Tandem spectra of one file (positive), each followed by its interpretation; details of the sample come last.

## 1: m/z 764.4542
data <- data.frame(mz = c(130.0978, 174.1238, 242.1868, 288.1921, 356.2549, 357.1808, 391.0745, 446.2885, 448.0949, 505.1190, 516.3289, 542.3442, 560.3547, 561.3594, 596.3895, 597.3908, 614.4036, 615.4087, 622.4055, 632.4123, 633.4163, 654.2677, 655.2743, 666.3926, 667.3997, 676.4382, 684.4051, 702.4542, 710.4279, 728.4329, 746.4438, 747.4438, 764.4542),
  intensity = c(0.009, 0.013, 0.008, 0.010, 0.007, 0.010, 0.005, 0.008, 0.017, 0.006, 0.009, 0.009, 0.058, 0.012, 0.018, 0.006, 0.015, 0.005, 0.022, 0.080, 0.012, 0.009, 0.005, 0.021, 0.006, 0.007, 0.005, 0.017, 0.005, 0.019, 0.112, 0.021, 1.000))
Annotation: Neutral losses: H2O to 746.4438, 2 H2O to 728.4329, C5H8O4 to 632.4123. Low-mass fragments fit 174.1238 C7H16N3O2+, 130.0978 C5H12N3O+. No confident formula. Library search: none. tR 125 s.

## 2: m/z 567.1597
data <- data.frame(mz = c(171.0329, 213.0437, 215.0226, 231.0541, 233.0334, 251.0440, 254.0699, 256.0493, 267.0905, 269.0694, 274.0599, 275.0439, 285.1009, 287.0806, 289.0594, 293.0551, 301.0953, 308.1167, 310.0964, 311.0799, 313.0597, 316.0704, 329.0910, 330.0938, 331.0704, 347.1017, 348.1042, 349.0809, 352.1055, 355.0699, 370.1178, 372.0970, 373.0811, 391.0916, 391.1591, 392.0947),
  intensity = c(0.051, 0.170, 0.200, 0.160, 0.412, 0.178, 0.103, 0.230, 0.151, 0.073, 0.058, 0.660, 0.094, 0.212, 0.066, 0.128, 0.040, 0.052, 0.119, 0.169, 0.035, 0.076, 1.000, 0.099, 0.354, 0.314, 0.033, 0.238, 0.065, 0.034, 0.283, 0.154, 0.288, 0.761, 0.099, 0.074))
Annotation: Tentative formulas, best first: C24H33NaO12P+ (100% of fragment height); C19H37O15P2+ (100% of fragment height). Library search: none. tR 83 s.

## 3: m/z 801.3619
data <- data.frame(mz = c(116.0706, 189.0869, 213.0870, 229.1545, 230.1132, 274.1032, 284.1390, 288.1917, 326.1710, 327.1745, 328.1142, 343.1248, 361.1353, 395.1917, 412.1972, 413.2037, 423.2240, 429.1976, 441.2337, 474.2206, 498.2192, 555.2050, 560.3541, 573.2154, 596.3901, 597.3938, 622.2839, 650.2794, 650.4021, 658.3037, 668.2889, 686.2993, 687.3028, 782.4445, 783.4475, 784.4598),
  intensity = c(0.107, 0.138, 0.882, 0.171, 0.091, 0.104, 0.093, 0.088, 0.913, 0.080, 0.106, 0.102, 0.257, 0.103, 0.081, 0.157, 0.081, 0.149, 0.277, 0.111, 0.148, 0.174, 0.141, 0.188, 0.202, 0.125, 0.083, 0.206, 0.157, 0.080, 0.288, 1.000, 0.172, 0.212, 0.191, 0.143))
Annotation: Low-mass fragments fit 116.0706 C5H10NO2+. No confident formula. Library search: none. tR 142 s.

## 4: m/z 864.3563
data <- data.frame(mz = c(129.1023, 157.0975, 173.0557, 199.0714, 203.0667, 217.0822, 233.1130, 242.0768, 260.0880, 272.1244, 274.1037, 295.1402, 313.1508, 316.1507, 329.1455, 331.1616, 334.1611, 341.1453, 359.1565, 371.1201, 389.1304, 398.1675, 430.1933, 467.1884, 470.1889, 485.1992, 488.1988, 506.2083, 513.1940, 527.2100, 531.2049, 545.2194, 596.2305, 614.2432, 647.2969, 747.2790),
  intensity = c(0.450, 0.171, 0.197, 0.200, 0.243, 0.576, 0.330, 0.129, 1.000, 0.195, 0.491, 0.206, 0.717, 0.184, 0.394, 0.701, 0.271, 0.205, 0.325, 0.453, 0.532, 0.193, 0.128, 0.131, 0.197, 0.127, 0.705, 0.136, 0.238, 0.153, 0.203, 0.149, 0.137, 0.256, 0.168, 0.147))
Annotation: Low-mass fragments fit 173.0557 C6H9N2O4+, 157.0975 C7H13N2O2+, 129.1023 C6H13N2O+. No confident formula. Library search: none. tR 116 s.

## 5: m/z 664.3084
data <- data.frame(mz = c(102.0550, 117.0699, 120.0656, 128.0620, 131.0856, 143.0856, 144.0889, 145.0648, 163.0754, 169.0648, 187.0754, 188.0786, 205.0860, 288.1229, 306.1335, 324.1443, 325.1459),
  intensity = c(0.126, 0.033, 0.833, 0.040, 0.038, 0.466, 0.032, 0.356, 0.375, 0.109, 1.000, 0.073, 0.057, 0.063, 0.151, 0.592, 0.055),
  assignment = c("C4H8NO2+", NA, "C4H10NO3+", NA, NA, "C11H11+", NA, "C10H9O+", "C10H11O2+", "C12H9O+", "C12H11O2+", NA, "C12H13O3+", NA, NA, NA, NA))
Annotation: Tentative composition C31H43N7NaO8+. This ion alone may not settle the call. Estimated probability 0.51. tR 135 s.

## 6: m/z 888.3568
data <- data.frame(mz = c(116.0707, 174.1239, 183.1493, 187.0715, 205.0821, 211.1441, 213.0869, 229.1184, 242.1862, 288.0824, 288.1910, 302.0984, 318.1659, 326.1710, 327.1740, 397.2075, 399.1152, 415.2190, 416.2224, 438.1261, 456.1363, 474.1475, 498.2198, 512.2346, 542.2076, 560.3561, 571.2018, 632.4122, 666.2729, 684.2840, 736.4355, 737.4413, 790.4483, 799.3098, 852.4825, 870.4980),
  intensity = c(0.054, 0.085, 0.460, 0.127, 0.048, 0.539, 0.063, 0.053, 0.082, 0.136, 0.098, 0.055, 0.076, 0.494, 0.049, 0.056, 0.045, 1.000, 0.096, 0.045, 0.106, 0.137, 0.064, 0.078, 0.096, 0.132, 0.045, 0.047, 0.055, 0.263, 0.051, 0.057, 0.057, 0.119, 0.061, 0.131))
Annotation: Low-mass fragments fit 174.1239 C7H16N3O2+, 116.0707 C5H10NO2+. No confident formula. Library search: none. tR 141 s.

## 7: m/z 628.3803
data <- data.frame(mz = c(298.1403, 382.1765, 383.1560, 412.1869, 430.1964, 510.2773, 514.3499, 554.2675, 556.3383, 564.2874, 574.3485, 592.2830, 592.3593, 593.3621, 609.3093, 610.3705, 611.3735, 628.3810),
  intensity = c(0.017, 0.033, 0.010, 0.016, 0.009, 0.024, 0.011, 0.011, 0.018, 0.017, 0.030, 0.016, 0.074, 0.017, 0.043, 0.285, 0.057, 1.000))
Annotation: Neutral losses: H2O to 610.3705, 2 H2O to 592.3593, 3 H2O to 574.3485. No confident formula. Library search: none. tR 118 s.

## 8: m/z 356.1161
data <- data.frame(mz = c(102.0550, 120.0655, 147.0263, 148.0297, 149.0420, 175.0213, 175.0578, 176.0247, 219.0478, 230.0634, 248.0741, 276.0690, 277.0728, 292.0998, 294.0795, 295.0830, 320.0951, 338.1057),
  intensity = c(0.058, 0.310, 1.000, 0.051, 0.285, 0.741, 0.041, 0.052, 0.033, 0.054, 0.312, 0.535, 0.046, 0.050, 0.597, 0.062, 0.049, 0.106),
  assignment = c("C4H8NO2+", "C4H10NO3+", "C9H7S+", NA, "C9H9S+", "C10H7OS+ loss of C6H15NO5", "C11H11S+ loss of C5H11NO6", NA, NA, "C13H12NOS+ loss of C3H10O5", "C13H14NO2S+ loss of C3H8O4", "C14H14NO3S+ loss of C2H8O3", NA, "C15H18NO3S+ loss of CH2O2 + H2O", "C14H16NO4S+ loss of C2H6O2", NA, "C16H18NO4S+ loss of 2 H2O", "C16H20NO5S+ loss of H2O"))
Annotation: Likely formula C16H21NO6S ([M+H]+, ion C16H22NO6S+). Estimated probability 0.72. tR 89 s.

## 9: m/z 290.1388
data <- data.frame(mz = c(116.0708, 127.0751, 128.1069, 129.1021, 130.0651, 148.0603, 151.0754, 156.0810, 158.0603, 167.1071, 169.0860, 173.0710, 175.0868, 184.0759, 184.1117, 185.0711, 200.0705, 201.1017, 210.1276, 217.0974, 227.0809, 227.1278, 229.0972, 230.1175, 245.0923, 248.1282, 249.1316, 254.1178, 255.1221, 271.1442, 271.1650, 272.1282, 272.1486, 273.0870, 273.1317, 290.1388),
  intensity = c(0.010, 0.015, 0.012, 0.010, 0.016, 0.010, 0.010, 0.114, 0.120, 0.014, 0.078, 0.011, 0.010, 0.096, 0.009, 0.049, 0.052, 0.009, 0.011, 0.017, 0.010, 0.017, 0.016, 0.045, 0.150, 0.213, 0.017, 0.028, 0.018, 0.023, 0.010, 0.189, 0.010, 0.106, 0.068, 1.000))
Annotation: Neutral losses: H2O to 272.1282, 2 H2O to 254.1178, C2H2O to 248.1282, C2H4O2 to 230.1175. Low-mass fragments fit 167.1071 C10H15O2+, 156.0810 C11H10N+, 130.0651 C9H8N+, 128.1069 C7H14NO+, 127.0751 C7H11O2+. No confident formula. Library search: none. tR 112 s.

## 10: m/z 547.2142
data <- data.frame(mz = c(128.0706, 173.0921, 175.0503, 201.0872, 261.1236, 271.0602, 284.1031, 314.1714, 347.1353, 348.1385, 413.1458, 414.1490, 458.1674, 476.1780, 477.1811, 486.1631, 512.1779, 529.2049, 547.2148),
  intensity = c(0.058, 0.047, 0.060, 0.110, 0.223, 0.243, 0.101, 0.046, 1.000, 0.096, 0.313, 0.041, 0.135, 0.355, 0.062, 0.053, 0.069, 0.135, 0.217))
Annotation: Neutral losses: H2O to 529.2049. Low-mass fragments fit 128.0706 C6H10NO2+. No confident formula. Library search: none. tR 98 s.

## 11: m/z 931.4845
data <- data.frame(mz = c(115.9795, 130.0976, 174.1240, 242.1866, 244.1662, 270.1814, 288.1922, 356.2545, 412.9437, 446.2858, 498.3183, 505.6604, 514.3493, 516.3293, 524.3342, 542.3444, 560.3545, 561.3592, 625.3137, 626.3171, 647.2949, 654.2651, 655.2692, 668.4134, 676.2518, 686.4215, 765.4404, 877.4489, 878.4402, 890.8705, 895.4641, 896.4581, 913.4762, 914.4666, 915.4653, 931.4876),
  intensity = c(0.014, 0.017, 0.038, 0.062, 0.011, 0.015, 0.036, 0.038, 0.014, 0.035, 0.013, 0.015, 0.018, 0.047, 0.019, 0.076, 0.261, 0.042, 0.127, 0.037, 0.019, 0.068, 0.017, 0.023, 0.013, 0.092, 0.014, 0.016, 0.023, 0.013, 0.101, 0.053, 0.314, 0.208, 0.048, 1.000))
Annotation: Neutral losses: H2O to 913.4762, 2 H2O to 895.4641. Low-mass fragments fit 174.1240 C7H16N3O2+, 130.0976 C5H12N3O+. No confident formula. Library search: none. tR 118 s.

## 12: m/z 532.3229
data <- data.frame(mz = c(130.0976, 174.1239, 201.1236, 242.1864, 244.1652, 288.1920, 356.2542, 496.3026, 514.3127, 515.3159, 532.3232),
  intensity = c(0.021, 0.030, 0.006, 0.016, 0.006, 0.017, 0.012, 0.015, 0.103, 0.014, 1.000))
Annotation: Neutral losses: H2O to 514.3127, 2 H2O to 496.3026. Tentative formulas, best first: C25H46N3O9+ (92% of fragment height). Top candidate: [M+H]+ of C25H45N3O9. Under C25H46N3O9+: fragments: 514.3127 C25H44N3O8+, 496.3026 C25H42N3O7+, 356.2542 C18H34N3O4+, 288.1920 C13H26N3O4+, 244.1652 C11H22N3O3+, 242.1864 C12H24N3O2+, 201.1236 C9H17N2O3+, 174.1239 C7H16N3O2+, 130.0976 C5H12N3O+. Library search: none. tR 118 s.

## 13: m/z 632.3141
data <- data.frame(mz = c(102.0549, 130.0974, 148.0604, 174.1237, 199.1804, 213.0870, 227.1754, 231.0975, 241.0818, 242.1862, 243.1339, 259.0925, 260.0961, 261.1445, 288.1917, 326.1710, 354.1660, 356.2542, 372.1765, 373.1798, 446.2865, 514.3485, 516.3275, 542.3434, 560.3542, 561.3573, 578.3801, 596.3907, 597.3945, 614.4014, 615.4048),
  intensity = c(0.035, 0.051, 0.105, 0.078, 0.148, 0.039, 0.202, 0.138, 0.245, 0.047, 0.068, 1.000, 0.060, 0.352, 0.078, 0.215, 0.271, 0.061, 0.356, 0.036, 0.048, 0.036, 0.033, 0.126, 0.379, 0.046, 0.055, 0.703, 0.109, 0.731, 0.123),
  assignment = c(NA, "C5H12N3O+", "C5H10NO4+", "C7H16N3O2+", "C11H23N2O+", NA, "C12H23N2O2+", "C9H15N2O5+", "C10H13N2O5+", "C12H24N3O2+", "C11H19N2O4+", "C10H15N2O6+", NA, "C11H21N2O5+", "C13H26N3O4+", "C15H24N3O5+", "C16H24N3O6+", "C18H34N3O4+", "C16H26N3O7+", NA, "C21H40N3O7+ loss of C6H6N2O5", NA, NA, NA, NA, NA, NA, NA, NA, NA, NA))
Annotation: Tentative composition C27H46N5O12+. Estimated probability 0.57. tR 139 s.

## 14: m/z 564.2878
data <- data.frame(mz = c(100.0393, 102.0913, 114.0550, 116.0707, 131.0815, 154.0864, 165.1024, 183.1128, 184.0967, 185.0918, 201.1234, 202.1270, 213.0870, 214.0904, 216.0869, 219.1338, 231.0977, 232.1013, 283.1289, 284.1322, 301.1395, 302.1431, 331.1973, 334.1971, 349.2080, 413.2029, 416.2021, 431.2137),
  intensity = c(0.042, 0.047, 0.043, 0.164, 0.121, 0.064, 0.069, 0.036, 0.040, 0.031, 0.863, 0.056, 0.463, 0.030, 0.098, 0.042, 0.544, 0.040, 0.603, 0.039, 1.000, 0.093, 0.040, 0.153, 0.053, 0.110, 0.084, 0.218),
  assignment = c("C4H6NO2+", "C5H12NO+", "C5H8NO2+", "C5H10NO2+", "C5H11N2O2+", "C8H12NO2+", "C9H13N2O+", NA, NA, NA, "C9H17N2O3+", NA, "C9H13N2O4+", NA, "C9H14NO5+", "C9H19N2O4+", "C9H15N2O5+", NA, "C13H19N2O5+", NA, "C13H21N2O6+", NA, "C14H27N4O5+", "C14H28N3O6+", "C14H29N4O6+", NA, "C18H30N3O8+ loss of C5H12N2O3", "C18H31N4O8+ loss of C5H11NO3"))
Annotation: Tentative composition C23H42N5O11+. This ion alone may not settle the call. Estimated probability 0.75. tR 127 s.

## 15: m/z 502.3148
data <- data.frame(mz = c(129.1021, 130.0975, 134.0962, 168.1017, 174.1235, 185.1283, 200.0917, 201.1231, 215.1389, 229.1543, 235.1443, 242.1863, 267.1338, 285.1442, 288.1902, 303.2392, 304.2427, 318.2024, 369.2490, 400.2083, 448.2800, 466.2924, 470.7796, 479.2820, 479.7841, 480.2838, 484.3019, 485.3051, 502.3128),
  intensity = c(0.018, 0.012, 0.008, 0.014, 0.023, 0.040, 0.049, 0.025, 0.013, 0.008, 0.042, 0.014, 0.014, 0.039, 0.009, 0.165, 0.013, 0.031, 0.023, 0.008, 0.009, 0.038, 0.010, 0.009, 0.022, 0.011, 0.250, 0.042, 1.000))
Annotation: Low-mass fragments fit 174.1235 C7H16N3O2+, 129.1021 C6H13N2O+. No confident formula. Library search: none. tR 115 s.

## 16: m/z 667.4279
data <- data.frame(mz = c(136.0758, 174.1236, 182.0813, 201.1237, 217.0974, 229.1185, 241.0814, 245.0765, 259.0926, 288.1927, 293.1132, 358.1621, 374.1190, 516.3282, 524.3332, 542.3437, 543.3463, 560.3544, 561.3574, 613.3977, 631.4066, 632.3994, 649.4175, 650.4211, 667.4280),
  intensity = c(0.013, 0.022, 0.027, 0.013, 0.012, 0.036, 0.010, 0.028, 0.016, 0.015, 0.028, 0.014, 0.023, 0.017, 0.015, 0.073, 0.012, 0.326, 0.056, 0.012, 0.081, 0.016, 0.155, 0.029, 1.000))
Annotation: Neutral losses: H2O to 649.4175, 2 H2O to 631.4066. Tentative formulas, best first: C34H59N4O9+ (86% of fragment height). Top candidate: [M+H]+ of C34H58N4O9. Under C34H59N4O9+: main product ions: 649.4175 C34H57N4O8+, 631.4066 C34H55N4O7+, 560.3544 C27H50N3O9+, 542.3437 C27H48N3O8+, 524.3332 C27H46N3O7+, 516.3282 C25H46N3O8+, 374.1190 C14H20N3O9+, 293.1132 C14H17N2O5+, 288.1927 C13H26N3O4+, 259.0926 C10H15N2O6+, 245.0765 C9H13N2O6+, 229.1185 C10H17N2O4+, 182.0813 C9H12NO3+, 174.1236 C7H16N3O2+. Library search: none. tR 114 s.

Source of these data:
Organism: Streptomyces sp.
MS platform: Q Exactive
Preparation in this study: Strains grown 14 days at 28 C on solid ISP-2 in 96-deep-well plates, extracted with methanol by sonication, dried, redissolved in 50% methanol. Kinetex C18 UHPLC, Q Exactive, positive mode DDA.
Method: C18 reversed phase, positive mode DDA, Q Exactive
Time: 14 days
Material: culture extract
Extract: methanol
Medium: ISP-2 agar
Dataset: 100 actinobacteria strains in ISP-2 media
